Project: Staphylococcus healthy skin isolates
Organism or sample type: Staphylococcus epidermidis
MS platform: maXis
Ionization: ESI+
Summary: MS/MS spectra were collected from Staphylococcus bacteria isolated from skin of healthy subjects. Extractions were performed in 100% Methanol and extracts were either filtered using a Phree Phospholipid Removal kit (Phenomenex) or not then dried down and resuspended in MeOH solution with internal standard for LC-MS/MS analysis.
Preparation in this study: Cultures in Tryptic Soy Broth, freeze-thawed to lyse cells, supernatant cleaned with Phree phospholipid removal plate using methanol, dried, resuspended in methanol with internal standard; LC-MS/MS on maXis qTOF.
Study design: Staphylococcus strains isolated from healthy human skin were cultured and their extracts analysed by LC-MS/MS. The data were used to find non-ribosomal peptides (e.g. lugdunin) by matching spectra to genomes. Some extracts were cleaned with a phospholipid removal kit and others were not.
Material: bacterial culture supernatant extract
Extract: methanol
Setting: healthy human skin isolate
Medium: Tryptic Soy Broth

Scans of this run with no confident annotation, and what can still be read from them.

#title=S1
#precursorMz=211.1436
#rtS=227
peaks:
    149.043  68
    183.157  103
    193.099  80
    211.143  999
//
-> Ion formula probably C11H19N2O2+.

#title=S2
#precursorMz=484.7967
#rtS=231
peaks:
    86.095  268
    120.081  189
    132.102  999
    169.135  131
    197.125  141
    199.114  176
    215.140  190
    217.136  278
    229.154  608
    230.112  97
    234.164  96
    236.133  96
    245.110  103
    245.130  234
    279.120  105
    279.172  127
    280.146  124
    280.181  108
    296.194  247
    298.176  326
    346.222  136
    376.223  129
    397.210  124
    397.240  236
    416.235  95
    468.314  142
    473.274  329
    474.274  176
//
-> Low-mass fragments fit 169.135 C9H17N2O+, 86.095 C5H12N+. Often a marker: 86.095 (leucine or isoleucine immonium); isomers are possible. Formula: undetermined. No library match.

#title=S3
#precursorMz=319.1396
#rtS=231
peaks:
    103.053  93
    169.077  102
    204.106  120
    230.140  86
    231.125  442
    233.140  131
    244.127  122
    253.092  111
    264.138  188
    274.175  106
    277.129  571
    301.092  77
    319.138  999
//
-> Precursor loses C2H2O to 277.129, C3H2O3 to 233.140. Formula: undetermined. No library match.

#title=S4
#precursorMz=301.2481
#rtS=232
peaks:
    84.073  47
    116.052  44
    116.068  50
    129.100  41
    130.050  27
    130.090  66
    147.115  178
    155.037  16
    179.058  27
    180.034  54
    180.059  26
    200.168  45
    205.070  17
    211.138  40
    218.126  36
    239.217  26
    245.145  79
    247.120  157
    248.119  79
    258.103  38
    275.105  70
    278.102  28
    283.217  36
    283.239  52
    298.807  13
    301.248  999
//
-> Ion formula probably C16H33N2O3+. This scan alone may not settle the call.

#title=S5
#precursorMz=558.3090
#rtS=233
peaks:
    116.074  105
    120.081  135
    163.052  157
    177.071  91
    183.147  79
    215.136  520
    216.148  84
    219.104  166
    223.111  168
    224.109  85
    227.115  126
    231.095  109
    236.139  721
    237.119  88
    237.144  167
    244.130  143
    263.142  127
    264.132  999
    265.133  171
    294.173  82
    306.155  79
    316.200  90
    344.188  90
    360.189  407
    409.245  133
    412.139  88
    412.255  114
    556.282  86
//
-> Precursor loses C6H10O4 to 412.255. Low-mass fragments fit 120.081 C8H10N+. Formula: undetermined. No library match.

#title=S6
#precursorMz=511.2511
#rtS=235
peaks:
    116.072  267 (C5H10NO2+)
    148.066  178
    166.089  204
    170.066  195 (C4H12NO6+)
    171.148  244 (C9H19N2O+)
    184.106  187 (C8H14N3O2+)
    211.147  284 (C16H19+)
    214.969  175
    215.135  299
    227.121  344 (C7H19N2O6+)
    229.157  655
    243.101  195 (C15H15O3+)
    245.112  999 (C10H17N2O5+)
    252.147  195
    255.112  686 (C15H15N2O2+)
    256.096  166 (C15H14NO3+)
    256.113  175
    280.115  190 (C14H18NO5+)
    283.092  500 (C12H15N2O6+)
    283.111  637
    302.144  210
    313.193  166
    342.190  233 (C17H28NO6+ loss of C10H7N3)
    344.132  204
    359.199  267
    381.167  235
    395.243  215
    427.262  296 (C25H35N2O4+ loss of C2N2O2)
//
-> Ion C27H35N4O6+, likely [M+H]+ of C27H34N4O6; structure open. This scan alone may not settle the call. Confidence 0.87.

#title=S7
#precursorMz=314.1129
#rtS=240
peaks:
    90.056  33 (C3H8NO2+)
    95.083  37
    116.065  30
    122.087  49
    167.061  281 (C11H7N2+ loss of C5H9NO4)
    168.073  28
    175.103  61
    185.073  331 (C11H9N2O+ loss of C5H7NO3)
    186.071  55
    195.056  78 (C12H7N2O+ loss of C4H9NO3)
    197.133  29
    212.213  30
    213.065  218 (C12H9N2O2+ loss of C4H7NO2)
    214.074  49
    225.083  28
    233.235  26
    239.186  38
    250.100  95 (C15H12N3O+ loss of CH2O2 + H2O)
    251.091  45
    252.116  43
    268.065  30
    268.110  209 (C15H14N3O2+ loss of CH2O2)
    270.107  31
    273.096  43
    296.100  37 (C16H14N3O3+ loss of H2O)
    297.095  28
    297.227  26
    314.113  999 (C16H16N3O4+ precursor)
//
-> Ion C16H16N3O4+, likely [M+H]+ of C16H15N3O4; structure open. Confidence 0.72.

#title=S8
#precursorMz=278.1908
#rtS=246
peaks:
    91.053  33 (C7H7+ loss of C13H17N)
    105.065  23
    106.072  7
    117.069  12 (C9H9+ loss of C11H15N)
    141.065  7
    149.023  5
    155.086  11 (C12H11+ loss of C8H13N)
    167.087  7
    178.075  11
    179.091  21
    190.077  6
    191.087  62 (C15H11+ loss of C5H13N)
    192.056  6
    193.096  9
    203.090  16
    204.097  12
    205.084  9
    215.089  7
    218.106  16
    219.119  8
    233.133  149 (C18H17+ loss of C2H7N)
    234.137  40
    278.190  999 (C20H24N+ precursor)
//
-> Ion formula C20H24N+; adduct and structure open. This scan alone may not settle the call. Confidence 0.96.

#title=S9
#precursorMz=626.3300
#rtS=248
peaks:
    86.097  41 (C5H12N+)
    116.069  83
    178.065  36
    183.149  488 (C10H19N2O+)
    184.155  38
    188.047  144
    206.059  167 (C14H8NO+)
    211.145  476
    212.147  81
    229.156  181
    245.119  35
    273.135  982
    274.095  47
    274.139  151
    301.132  699
    302.134  153
    303.135  45
    326.208  999
    327.213  197
    360.192  58
    398.184  277 (C20H24N5O4+)
    399.186  137
    483.265  85 (C25H35N6O4+ loss of C6H9NO3)
    484.272  36
    511.266  695
    512.270  119
    513.278  61 (C26H37N6O5+ loss of C5H7NO2)
    626.327  293 (C31H44N7O7+ precursor)
//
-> Ion C31H44N7O7+, likely [M+H]+ of C31H43N7O7; structure open. Confidence 0.73.

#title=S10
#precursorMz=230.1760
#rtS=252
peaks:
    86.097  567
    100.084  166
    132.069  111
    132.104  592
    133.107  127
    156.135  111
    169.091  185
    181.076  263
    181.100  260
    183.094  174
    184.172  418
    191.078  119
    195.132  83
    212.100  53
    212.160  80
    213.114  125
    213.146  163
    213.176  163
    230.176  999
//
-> Ion C12H24NO3+, likely [M+H]+ of C12H23NO3; structure open.

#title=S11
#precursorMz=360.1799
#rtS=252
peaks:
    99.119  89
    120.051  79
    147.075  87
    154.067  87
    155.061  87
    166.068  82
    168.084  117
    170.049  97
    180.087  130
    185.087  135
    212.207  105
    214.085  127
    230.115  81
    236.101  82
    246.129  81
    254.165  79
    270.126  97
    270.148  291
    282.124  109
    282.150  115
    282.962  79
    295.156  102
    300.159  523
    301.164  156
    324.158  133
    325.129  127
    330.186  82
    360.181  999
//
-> Ion formula probably C20H26NO5+.

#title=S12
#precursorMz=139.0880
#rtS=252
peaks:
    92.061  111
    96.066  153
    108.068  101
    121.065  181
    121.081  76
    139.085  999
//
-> Ion formula C7H11N2O+; adduct and structure open. This scan alone may not settle the call.

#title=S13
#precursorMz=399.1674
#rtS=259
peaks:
    116.077  51
    132.095  55
    167.034  35
    167.060  124 (C11H7N2+)
    168.048  34
    184.147  39
    185.066  177 (C6H9N4O3+)
    186.074  53
    187.149  49 (C14H19+)
    213.073  144
    221.094  68
    222.120  40
    228.113  44 (C13H14N3O+ loss of C7H9NO4)
    229.156  68
    237.109  36
    249.070  48
    249.109  55 (C14H17O4+ loss of C6H6N4O)
    266.055  40 (C14H8N3O3+ loss of C6H15NO2)
    266.129  999 (C16H16N3O+ loss of C4H7NO4)
    267.137  121 (C18H19O2+ loss of C2H4N4O3)
    268.073  35
    274.221  44
    275.155  38
    294.125  295 (C17H16N3O2+ loss of C3H7NO3)
    295.128  50
    325.146  65
    356.212  37
    383.221  50
//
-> Ion C20H23N4O5+, likely [M+H]+ of C20H22N4O5; structure open. Confidence 0.89.
Chance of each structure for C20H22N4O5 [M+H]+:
- CC(C)C(NC(=O)c1cc2c(cn1)[nH]c1ccccc12)C(=O)NC(CO)C(=O)O (in silico) (0.22)
- other (0.78)

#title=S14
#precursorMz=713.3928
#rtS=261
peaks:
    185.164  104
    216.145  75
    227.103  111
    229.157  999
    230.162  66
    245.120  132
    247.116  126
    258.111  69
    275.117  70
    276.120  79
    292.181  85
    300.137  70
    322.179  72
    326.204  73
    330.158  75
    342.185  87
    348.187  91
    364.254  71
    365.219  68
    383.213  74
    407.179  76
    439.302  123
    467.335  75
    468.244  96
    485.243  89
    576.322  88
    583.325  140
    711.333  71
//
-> Formula: undetermined. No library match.

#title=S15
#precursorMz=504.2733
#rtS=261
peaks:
    86.100  144
    118.083  156
    121.885  107
    147.080  114 (C10H11O+)
    155.058  128 (C10H7N2+)
    188.073  112
    198.144  151
    213.059  121
    225.104  133 (C14H13N2O+)
    229.156  999 (C11H21N2O3+)
    230.093  130 (C12H12N3O2+)
    233.100  121 (C10H17O6+)
    243.089  121
    243.139  107 (C16H19O2+)
    245.067  156 (C10H13O7+)
    316.199  130
    320.131  112
    329.134  119 (C14H21N2O7+ loss of C12H17N)
    339.173  121
    366.914  128
    373.140  142 (C19H21N2O6+ loss of C7H17NO)
    373.212  161 (C21H29N2O4+ loss of C5H9NO3)
    374.167  109 (C19H24N3O5+ loss of C7H14O2)
    395.207  158 (C21H31O7+ loss of C5H7N3)
    410.193  151
    449.208  128
    484.242  116
    504.268  261 (C26H38N3O7+ precursor)
//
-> Ion formula probably C26H38N3O7+. This scan alone may not settle the call. Confidence 0.73.

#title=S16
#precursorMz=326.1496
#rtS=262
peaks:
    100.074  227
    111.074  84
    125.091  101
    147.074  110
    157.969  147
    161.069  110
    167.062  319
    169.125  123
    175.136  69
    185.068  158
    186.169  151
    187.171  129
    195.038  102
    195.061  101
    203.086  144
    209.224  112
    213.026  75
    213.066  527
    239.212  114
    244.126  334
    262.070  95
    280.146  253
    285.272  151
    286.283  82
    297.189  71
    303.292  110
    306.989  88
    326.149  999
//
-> Ion formula probably C18H20N3O3+.

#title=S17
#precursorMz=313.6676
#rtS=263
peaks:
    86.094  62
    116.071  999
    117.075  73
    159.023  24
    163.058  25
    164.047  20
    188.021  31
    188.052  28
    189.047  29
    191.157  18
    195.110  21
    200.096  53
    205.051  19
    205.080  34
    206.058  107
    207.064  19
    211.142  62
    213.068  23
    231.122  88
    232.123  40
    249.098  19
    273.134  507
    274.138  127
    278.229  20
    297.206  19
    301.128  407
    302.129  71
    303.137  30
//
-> Low-mass fragments fit 86.094 C5H12N+. Formula: undetermined. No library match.

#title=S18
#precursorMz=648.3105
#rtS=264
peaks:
    102.056  95 (C4H8NO2+)
    147.115  75
    170.069  61
    200.133  70
    229.145  74
    244.129  127
    260.203  98 (C17H26NO+)
    262.121  149
    289.067  96
    289.091  99
    295.115  67
    326.202  92
    360.180  60
    375.202  144
    385.106  65
    403.127  227
    407.264  66
    417.248  63
    438.174  101
    439.149  55
    470.208  62
    505.247  69
    516.214  110
    517.195  64
    551.257  150
    552.237  77
    646.357  59
    648.311  999 (C31H43N7NaO7+ precursor)
//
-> Ion C31H43N7NaO7+, likely [M+Na]+ of C31H43N7O7; structure open. Another ion of the same compound would help confirm this. Confidence 0.83.

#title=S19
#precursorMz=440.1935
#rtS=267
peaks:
    116.073  254
    133.057  138
    163.105  152
    167.027  157
    167.052  304
    168.072  306
    177.084  152
    183.059  127
    183.141  144
    184.151  152
    190.853  182
    199.041  130
    210.854  127
    211.143  235 (C11H19N2O2+)
    221.110  149
    225.150  163
    229.162  210
    244.135  188 (C15H18NO2+ loss of C7H8N4O3)
    247.114  132 (C18H15O+ loss of C4H11N5O4)
    279.166  152
    280.149  654
    281.149  276
    291.192  190
    308.137  999
    309.141  315
    326.173  141
    423.133  157
    440.188  433 (C22H26N5O5+ precursor)
//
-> Ion C22H26N5O5+, likely [M+H]+ of C22H25N5O5; structure open. This scan alone may not settle the call. Confidence 0.72.
Chance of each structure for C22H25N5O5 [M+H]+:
- CC(C)CC(NC(=O)c1cc2c(cn1)[nH]c1ccccc12)C(=O)NC(CC(N)=O)C(=O)O (in silico) (0.13)
- other (0.87)
